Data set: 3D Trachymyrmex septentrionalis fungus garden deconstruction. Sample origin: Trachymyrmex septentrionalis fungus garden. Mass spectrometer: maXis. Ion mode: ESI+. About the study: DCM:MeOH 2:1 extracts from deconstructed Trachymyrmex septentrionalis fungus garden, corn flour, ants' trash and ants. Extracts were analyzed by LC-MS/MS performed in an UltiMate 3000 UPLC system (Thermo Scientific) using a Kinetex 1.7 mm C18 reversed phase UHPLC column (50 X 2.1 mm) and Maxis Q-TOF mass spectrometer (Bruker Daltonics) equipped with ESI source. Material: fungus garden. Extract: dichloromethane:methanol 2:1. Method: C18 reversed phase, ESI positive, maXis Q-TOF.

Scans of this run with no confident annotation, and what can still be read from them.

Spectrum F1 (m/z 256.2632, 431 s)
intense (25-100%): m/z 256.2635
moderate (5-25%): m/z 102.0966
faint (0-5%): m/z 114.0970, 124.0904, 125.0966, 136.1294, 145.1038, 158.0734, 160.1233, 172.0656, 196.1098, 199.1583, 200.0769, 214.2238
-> Best ion formula, uncertain: C16H34NO+. This scan alone may not settle the call.

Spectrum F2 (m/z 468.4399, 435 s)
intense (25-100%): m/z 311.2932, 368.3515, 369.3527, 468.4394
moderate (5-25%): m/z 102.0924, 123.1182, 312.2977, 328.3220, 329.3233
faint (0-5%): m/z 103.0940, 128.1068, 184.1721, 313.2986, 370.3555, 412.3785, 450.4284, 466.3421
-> Tentatively CCCCCCCCCCCCCCCCCC(=O)OCCN1C(C)(C)CC(O)CC1(C)C or a related isomer (C29H57NO3, [M+H]+). Class: Fatty Acyls.
Peaks: 102.0924 C5H12NO+; 123.1182 C9H15+; 328.3220 C20H42NO2+; 368.3515 C23H46NO2+; 468.4394 C29H58NO3+ (precursor)
Possible structures for C29H57NO3 [M+H]+ (probability): CCCCCCCCCCCCCCCCCC(=O)OCCN1C(C)(C)CC(O)CC1(C)C: 63%; something else: 37%

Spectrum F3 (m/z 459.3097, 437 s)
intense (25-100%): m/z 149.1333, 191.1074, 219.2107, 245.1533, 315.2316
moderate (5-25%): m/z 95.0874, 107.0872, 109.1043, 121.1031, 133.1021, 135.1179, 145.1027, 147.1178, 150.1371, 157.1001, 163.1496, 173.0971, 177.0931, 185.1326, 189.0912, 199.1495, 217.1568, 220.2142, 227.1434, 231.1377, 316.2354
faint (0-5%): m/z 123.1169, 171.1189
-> C28H43O5+; most likely C28H42O5 as [M+H]+. No structure assigned.
Peaks: 123.1169 C9H15+; 133.1021 C10H13+; 135.1179 C10H15+; 145.1027 C11H13+; 147.1178 C11H15+; 149.1333 C11H17+; 163.1496 C12H19+; 173.0971 C12H13O+; 185.1326 C14H17+; 189.0912 C12H13O2+; 191.1074 C12H15O2+; 199.1495 C15H19+; 219.2107 C16H27+; 227.1434 C16H19O+; 231.1377 C15H19O2+; 245.1533 C16H21O2+; 315.2316 C21H31O2+
Possible structures for C28H42O5 [M+H]+ (probability): Chaxine B, CC(C)C(C)C=CC(C)C1CCC2C(=CC(=O)OC3(C)CCC(O)CC3=O)C(=O)CCC21C: 19%; something else: 81%

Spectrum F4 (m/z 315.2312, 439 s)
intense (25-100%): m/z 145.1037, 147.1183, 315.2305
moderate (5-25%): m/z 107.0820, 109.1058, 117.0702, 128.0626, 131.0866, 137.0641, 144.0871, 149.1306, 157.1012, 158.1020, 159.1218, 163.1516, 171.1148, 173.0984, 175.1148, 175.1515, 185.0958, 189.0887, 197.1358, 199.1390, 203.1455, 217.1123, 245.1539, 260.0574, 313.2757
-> Composition C21H31O2+; not identified further.

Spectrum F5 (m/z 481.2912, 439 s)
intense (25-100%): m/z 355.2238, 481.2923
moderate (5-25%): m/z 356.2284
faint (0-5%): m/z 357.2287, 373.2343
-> C28H42NaO5+; most likely C28H42O5 as [M+Na]+. No structure assigned. This scan alone may not settle the call.
Peaks: 355.2238 C21H32NaO3+; 373.2343 C21H34NaO4+; 481.2923 C28H42NaO5+ (precursor)
Possible structures for C28H42O5 [M+Na]+ (probability): Chaxine B, CC(C)C(C)C=CC(C)C1CCC2C(=CC(=O)OC3(C)CCC(O)CC3=O)C(=O)CCC21C: 29%; something else: 71%

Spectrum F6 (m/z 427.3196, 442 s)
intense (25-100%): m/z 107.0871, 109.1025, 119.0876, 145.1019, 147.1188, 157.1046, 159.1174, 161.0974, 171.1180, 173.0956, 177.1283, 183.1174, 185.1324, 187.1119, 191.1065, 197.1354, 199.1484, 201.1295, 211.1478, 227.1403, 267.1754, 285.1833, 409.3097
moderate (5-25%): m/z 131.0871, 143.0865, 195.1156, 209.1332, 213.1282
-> Losses from the precursor: H2O to 409.3097. Low-mass fragments fit 171.1180 C13H15+, 159.1174 C12H15+, 145.1019 C11H13+, 143.0865 C11H11+, 109.1025 C8H13+. No confident formula. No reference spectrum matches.

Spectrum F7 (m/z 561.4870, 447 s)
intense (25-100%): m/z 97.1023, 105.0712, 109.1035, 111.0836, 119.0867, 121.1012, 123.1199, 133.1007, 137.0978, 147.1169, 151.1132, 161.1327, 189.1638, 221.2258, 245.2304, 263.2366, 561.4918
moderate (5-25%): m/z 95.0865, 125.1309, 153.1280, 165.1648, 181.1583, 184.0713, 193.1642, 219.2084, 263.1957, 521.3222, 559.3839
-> Composition C36H65O4+; not identified further.
Peaks: 95.0865 C7H11+; 97.1023 C7H13+; 105.0712 C8H9+; 119.0867 C9H11+; 121.1012 C9H13+; 133.1007 C10H13+; 147.1169 C11H15+; 151.1132 C10H15O+; 153.1280 C10H17O+; 161.1327 C12H17+; 165.1648 C12H21+; 181.1583 C12H21O+; 189.1638 C14H21+; 221.2258 C16H29+; 263.2366 C18H31O+; 561.4918 C36H65O4+ (precursor)

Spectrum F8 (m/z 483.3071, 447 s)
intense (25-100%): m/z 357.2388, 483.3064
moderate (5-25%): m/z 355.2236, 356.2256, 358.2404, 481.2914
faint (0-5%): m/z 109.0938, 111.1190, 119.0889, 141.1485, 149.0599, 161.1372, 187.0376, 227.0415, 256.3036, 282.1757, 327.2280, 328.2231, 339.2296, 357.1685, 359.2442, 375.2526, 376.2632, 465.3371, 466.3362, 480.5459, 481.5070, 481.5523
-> Best ion formula, uncertain: C28H44NaO5+.
Peaks: 355.2236 C21H32NaO3+; 357.2388 C21H34NaO3+; 483.3064 C28H44NaO5+ (precursor)
Possible structures for C28H44O5 [M+Na]+ (probability): Chaxine D, CC(C)C(C)CCC(C)C1CCC2C(=CC(=O)OC3(C)CCC(O)CC3=O)C(=O)CCC21C: 23%; something else: 77%

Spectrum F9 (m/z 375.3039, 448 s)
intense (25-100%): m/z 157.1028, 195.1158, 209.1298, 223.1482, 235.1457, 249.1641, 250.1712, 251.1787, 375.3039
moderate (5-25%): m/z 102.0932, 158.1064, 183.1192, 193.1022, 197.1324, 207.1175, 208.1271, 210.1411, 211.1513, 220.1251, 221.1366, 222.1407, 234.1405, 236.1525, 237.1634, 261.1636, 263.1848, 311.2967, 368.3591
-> Best ion formula, uncertain: C28H39+. This scan alone may not settle the call.
Peaks: 157.1028 C12H13+; 193.1022 C15H13+; 197.1324 C15H17+; 207.1175 C16H15+; 210.1411 C16H18+•; 220.1251 C17H16+•; 222.1407 C17H18+•; 223.1482 C17H19+; 234.1405 C18H18+•; 237.1634 C18H21+; 249.1641 C19H21+; 250.1712 C19H22+•; 251.1787 C19H23+; 261.1636 C20H21+; 375.3039 C28H39+ (precursor)

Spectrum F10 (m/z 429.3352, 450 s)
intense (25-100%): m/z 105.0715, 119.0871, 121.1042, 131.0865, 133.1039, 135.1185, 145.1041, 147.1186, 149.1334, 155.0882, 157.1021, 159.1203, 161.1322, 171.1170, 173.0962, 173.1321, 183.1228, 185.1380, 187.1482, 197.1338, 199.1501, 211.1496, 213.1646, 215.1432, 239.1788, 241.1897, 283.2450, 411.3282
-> C28H45O3+; most likely C28H44O3 as [M+H]+. No structure assigned. Class: Steroids and steroid derivatives.
Peaks: 119.0871 C9H11+; 131.0865 C10H11+; 149.1334 C11H17+; 157.1021 C12H13+; 161.1322 C12H17+; 171.1170 C13H15+; 173.0962 C12H13O+; 173.1321 C13H17+; 187.1482 C14H19+; 197.1338 C15H17+; 199.1501 C15H19+; 211.1496 C16H19+; 213.1646 C16H21+; 215.1432 C15H19O+; 239.1788 C18H23+; 283.2450 C21H31+; 411.3282 C28H43O2+ (H2O lost)

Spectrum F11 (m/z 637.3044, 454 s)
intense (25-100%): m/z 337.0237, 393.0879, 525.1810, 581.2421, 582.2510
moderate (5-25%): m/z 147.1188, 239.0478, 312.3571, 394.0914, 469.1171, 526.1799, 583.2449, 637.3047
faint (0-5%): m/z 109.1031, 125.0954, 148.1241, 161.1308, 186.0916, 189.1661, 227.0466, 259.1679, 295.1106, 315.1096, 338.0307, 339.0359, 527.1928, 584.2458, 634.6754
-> Best ion formula, uncertain: C33H51O8P2+.
Peaks: 239.0478 C11H12O4P+; 393.0879 C15H23O8P2+; 469.1171 C21H27O8P2+; 525.1810 C25H35O8P2+; 581.2421 C29H43O8P2+ (C4H8 lost); 582.2510 C29H44O8P2+•; 637.3047 C33H51O8P2+ (precursor)
Possible structures for C33H50O8P2 [M+H]+ (probability): CC(C)(C)c1ccc(OP2(=O)OCC3(CO2)COP(=O)(Oc2ccc(C(C)(C)C)cc2C(C)(C)C)OC3)c(C(C)(C)C)c1: 47%; something else: 53%

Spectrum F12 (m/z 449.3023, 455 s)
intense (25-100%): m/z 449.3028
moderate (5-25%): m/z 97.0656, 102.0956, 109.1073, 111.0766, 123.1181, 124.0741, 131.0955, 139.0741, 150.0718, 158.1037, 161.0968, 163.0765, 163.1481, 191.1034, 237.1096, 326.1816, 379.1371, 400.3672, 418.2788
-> Best ion formula, uncertain: C28H42NaO3+. This ion alone may not settle the call.

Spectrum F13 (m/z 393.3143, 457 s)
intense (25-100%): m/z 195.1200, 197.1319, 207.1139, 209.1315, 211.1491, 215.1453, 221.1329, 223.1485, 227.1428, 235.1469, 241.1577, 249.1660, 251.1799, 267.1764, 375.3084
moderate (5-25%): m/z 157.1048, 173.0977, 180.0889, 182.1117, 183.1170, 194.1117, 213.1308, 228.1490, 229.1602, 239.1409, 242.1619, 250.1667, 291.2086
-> Best ion formula, uncertain: C28H41O+.

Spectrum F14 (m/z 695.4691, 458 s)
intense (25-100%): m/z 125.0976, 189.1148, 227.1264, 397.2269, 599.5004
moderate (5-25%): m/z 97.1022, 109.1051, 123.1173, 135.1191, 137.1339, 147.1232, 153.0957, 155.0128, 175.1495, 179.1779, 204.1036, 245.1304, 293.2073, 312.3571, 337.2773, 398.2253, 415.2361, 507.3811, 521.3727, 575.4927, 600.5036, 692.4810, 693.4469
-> Low-mass fragments fit 137.1339 C10H17+, 125.0976 C8H13O+, 123.1173 C9H15+, 97.1022 C7H13+. No confident formula. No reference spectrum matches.

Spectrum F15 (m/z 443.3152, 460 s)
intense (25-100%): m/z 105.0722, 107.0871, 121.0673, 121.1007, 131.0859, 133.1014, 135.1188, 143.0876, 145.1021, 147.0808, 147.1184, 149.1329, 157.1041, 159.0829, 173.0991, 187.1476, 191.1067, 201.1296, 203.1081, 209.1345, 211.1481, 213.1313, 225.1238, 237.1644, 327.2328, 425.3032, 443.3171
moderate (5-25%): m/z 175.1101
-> Composition C28H43O4+; not identified further. This scan alone may not settle the call.

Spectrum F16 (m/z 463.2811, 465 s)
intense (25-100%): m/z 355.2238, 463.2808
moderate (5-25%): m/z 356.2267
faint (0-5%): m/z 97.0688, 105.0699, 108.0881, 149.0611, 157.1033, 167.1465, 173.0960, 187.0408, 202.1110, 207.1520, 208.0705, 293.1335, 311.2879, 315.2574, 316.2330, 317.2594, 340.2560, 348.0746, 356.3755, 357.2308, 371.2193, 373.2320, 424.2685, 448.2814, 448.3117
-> C28H40NaO4+; most likely C28H40O4 as [M+Na]+. No structure assigned.
Peaks: 105.0699 C8H9+; 355.2238 C21H32NaO3+; 463.2808 C28H40NaO4+ (precursor)
Possible structures for C28H40O4 [M+Na]+ (probability): Jiangxienone, CC(C)C(C)C=CC(C)C1CCC2C(=CC(=O)OC3(C)CCC=CC3=O)C(=O)CCC21C: 48%; something else: 52%

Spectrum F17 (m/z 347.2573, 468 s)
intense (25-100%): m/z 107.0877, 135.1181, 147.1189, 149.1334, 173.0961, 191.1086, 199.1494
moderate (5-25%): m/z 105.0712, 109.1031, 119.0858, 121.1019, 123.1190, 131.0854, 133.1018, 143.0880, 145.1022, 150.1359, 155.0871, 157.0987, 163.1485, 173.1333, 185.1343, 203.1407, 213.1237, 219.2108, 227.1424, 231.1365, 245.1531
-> C22H35O3+; most likely C22H34O3 as [M+H]+. No structure assigned.
Peaks: 105.0712 C8H9+; 119.0858 C9H11+; 121.1019 C9H13+; 131.0854 C10H11+; 133.1018 C10H13+; 135.1181 C10H15+; 145.1022 C11H13+; 149.1334 C11H17+; 155.0871 C12H11+; 163.1485 C12H19+; 173.0961 C12H13O+; 173.1333 C13H17+; 185.1343 C14H17+; 191.1086 C12H15O2+; 199.1494 C15H19+; 219.2108 C16H27+; 245.1531 C16H21O2+
Possible structures for C22H34O3 [M+H]+ (probability): Volemolide, COC12CCC3(C)C(CCC3C(C)C=CC(C)C(C)C)C1=CC(=O)O2: 35%; COC(=O)C1=CC(=O)CCC2(C)C1CCC2C(C)C=CC(C)C(C)C: 5%; Demethylincisterol A4, CCC(C=CC(C)C1CCC2C3=CC(=O)OC3(O)CCC21C)C(C)C: 3%; something else: 57%

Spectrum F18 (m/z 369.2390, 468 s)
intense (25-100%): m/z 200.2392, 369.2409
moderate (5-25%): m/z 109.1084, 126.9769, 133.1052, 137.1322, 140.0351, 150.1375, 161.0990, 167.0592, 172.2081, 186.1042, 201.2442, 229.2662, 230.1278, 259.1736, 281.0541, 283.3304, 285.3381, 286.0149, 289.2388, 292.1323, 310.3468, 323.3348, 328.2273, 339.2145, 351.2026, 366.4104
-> Composition C22H34NaO3+; not identified further. This ion alone may not settle the call.

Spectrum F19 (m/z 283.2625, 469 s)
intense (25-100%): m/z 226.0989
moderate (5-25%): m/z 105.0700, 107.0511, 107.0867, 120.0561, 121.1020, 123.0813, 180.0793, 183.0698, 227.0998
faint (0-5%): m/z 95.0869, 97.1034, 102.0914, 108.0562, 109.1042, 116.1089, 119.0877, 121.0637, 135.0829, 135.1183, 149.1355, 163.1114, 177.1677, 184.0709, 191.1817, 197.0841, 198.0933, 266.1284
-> Best ion formula, uncertain: C18H35O2+. Much of the strong signal is not assigned to this ion.
